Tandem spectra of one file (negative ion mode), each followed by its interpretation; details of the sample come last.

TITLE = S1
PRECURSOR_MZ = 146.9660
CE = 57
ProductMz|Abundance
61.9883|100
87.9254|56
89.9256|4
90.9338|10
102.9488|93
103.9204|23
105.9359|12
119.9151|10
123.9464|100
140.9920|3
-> Reads as inorganic or metal-containing ion. Estimated probability 0.80. The spectrum may be mixed. RT = 151 s

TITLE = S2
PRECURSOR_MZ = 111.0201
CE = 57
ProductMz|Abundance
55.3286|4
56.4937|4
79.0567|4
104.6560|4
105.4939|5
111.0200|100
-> Ion formula probably C4H3N2O2-. This scan alone may not settle the call. RT = 152 s

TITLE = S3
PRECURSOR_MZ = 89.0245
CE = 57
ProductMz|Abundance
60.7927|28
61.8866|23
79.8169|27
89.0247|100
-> Ion formula probably C3H5O3-. This scan alone may not settle the call. The spectrum may be mixed. RT = 154 s

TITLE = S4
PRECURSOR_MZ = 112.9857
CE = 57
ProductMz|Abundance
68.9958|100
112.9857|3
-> [M-H]- of C2HF3O2, probably Trifluoroacetic acid, O=C(O)C(F)(F)F. This scan alone may not settle the call. Estimated probability 0.76. RT = 150 s.
Peaks:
112.9857: C2F3O2- precursor
68.9958: CF3- (loss of CO2)
Candidates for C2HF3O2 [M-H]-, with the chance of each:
Trifluoroacetic acid, O=C(O)C(F)(F)F 0.76
other 0.24

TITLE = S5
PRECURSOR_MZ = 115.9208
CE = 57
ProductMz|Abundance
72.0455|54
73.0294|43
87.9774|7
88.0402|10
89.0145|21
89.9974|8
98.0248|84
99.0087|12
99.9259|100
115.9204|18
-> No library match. No confident formula. The spectrum may be mixed. RT = 152 s

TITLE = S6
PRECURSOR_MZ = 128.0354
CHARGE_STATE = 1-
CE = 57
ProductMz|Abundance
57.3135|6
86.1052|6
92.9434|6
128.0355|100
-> Ion formula probably C5H6NO3-. This scan alone may not settle the call. RT = 153 s

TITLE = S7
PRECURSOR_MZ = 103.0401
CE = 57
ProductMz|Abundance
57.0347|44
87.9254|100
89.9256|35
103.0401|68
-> Ion formula C4H7O3-; adduct and structure open. Much of the strong signal is not assigned to this ion. The spectrum may be mixed. RT = 154 s

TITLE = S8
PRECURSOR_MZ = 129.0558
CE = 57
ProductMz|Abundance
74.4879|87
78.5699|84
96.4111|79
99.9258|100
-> Ion formula C6H9O3-; adduct and structure open. This scan alone may not settle the call. Much of the strong signal is not assigned to this ion. RT = 153 s

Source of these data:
Organism listed for the study: Eggerthella lenta
Mass spectrometer: Thermo Q Exactive HF hybrid Orbitrap
Sample: strain: 2243; sample: R_2243_TP3i_1; time point: TP3; chromatography: HILIC; ACQUITY UPLC BEH Amide (150 x 2.1mm,1.7um); arg group: R; material: Bacterial culture supernatant
Data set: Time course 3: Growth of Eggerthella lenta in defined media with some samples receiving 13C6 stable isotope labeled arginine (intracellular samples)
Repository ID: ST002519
